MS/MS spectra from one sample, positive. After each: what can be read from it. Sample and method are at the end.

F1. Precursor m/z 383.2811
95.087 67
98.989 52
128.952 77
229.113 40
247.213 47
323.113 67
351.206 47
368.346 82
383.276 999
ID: Ion formula probably C22H39O5+. A better scan would help confirm this. Retention time: 7.4 min.

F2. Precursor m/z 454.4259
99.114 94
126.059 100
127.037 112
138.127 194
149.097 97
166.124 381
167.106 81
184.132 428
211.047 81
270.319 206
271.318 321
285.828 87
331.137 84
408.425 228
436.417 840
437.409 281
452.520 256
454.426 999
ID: Ion formula C28H56NO3+; adduct and structure open. A better scan would help confirm this. Retention time: 8.3 min.

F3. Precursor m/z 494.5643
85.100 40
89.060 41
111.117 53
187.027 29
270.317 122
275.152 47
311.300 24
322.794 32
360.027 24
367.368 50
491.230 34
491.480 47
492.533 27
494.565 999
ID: Ion formula probably C34H72N+. Retention time: 8.5 min.

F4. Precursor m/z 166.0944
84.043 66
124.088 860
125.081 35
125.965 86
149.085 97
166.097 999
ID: Ion formula probably C8H12N3O+. Retention time: 8.0 min.

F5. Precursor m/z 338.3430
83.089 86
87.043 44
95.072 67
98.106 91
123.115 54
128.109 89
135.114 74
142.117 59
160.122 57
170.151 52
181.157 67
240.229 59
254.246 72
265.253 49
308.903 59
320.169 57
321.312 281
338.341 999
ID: Ion formula C22H44NO+; adduct and structure open. A better scan would help confirm this. Retention time: 8.3 min.

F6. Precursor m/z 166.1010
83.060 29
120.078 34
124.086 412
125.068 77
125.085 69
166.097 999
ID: Not annotated. Retention time: 8.5 min.

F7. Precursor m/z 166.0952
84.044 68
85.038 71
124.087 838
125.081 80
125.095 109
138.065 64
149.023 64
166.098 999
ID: Ion C8H12N3O+, likely [M+H]+ of C8H11N3O; structure open. Retention time: 7.7 min.

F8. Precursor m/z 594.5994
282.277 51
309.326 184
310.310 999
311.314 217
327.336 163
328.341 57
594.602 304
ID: Ion formula probably C38H77N2O2+. What was isolated is the M+1 isotope of that ion. Retention time: 8.6 min.

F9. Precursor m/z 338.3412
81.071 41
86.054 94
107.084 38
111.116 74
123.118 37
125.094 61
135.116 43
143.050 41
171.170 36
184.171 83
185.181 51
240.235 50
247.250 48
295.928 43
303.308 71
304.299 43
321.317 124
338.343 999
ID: Ion formula C22H44NO+; adduct and structure open. A better scan would help confirm this. Retention time: 8.3 min.

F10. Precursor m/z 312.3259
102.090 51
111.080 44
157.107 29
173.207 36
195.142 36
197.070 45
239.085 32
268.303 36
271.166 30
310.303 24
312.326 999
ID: Ion formula probably C20H42NO+. Retention time: 8.3 min.

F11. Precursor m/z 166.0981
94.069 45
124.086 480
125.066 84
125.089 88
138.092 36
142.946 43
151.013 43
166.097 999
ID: Ion C8H12N3O+, likely [M+H]+ of C8H11N3O; structure open. A better scan would help confirm this. Retention time: 7.7 min.
Chance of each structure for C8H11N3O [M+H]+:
- N-(2,5-dimethylpyrimidin-4-yl)acetamide, CC(=O)Nc1nc(C)ncc1C (in silico): 6%
- N-(2,6-dimethylpyrimidin-4-yl)acetamide, CC(=O)Nc1cc(C)nc(C)n1 (in silico): 4%
- N-(4,6-dimethylpyrimidin-2-yl)acetamide, CC(=O)Nc1nc(C)cc(C)n1: 4%
- something else: 86%

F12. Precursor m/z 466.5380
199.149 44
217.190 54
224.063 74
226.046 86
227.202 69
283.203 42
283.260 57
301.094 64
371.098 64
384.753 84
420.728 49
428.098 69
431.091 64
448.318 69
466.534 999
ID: Ion formula probably C32H68N+. A better scan would help confirm this. Retention time: 8.3 min.

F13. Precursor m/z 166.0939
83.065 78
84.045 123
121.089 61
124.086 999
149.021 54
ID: By mass alone: 124.086 C6H10N3+, 84.045 C4H6NO+. Retention time: 8.0 min.

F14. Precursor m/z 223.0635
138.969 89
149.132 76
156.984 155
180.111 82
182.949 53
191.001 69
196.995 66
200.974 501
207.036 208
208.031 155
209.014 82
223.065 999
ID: Ion formula probably C9H19S3+. A better scan would help confirm this. Retention time: 8.1 min.

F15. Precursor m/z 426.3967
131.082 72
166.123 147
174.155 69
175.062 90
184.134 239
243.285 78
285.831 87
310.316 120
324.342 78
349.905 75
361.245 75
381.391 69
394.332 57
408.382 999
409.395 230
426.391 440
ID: Ion formula C26H52NO3+; adduct and structure open. A better scan would help confirm this. Retention time: 7.8 min.

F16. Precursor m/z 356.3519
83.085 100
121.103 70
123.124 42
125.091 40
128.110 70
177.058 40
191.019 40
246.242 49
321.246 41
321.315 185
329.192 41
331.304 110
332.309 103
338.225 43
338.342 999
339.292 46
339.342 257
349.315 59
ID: Mass differences fit H2O to 338.342, H2O + NH3 to 321.315. Ion C22H46NO2+, likely [M+H]+ of C22H45NO2; structure open. Retention time: 7.1 min.

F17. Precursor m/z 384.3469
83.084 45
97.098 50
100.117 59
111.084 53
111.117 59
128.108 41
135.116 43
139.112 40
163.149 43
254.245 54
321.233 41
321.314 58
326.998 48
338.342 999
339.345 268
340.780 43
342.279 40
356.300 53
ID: Mass differences fit CH2O2 to 338.342. Ion C23H46NO3+, likely [M+H]+ of C23H45NO3; structure open. Retention time: 7.7 min.

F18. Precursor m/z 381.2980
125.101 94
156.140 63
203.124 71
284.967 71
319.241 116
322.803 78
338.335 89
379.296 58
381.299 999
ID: Ion formula probably C23H41O4+. A better scan would help confirm this. Retention time: 7.8 min.

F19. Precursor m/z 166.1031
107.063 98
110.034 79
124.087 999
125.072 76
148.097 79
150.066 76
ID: Unassigned. Retention time: 7.3 min.

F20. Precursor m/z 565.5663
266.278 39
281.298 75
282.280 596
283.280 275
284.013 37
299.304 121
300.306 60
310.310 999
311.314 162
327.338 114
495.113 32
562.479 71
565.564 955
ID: Tentatively N-[2-(hexadecanoylamino)ethyl]octadecanamide, CCCCCCCCCCCCCCCCCC(=O)NCCNC(=O)CCCCCCCCCCCCCCC or a related isomer (C36H72N2O2, [M+H]+). A better scan would help confirm this. Retention time: 8.5 min.
Chance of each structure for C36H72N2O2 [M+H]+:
- N-[2-(hexadecanoylamino)ethyl]octadecanamide, CCCCCCCCCCCCCCCCCC(=O)NCCNC(=O)CCCCCCCCCCCCCCC: 69%
- something else: 31%

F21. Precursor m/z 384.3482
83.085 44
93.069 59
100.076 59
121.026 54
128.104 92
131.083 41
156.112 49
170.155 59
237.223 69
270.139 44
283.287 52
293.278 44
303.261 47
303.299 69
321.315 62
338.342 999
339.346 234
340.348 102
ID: Mass differences fit CH2O2 to 338.342. Ion C23H46NO3+, likely [M+H]+ of C23H45NO3; structure open. Retention time: 7.7 min.

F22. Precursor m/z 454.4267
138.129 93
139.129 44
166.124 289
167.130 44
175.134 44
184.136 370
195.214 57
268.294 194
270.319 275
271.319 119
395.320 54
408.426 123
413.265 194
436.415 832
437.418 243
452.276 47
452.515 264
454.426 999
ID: Mass differences fit H2O to 436.415. Ion formula C28H56NO3+; adduct and structure open. A better scan would help confirm this. Retention time: 8.3 min.

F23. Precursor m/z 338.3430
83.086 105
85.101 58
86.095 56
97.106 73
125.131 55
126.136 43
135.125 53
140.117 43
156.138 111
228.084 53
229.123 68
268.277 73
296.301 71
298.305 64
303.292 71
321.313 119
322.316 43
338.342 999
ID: Ion formula probably C22H44NO+. Retention time: 8.3 min.

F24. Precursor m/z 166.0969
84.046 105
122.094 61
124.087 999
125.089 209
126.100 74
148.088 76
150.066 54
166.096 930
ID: Mass differences fit C2H2O to 124.087. Ion C8H12N3O+, likely [M+H]+ of C8H11N3O; structure open. A better scan would help confirm this. Retention time: 7.5 min.

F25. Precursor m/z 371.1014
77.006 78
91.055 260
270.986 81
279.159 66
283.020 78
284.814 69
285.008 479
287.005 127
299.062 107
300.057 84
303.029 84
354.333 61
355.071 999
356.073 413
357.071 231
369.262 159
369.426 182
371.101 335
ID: Reads as siloxane background ion. Retention time: 8.1 min.

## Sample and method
Instrument: maXis
Study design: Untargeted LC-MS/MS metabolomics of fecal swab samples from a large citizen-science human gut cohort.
Run type: blank
Study: AmericanGut3K dataset
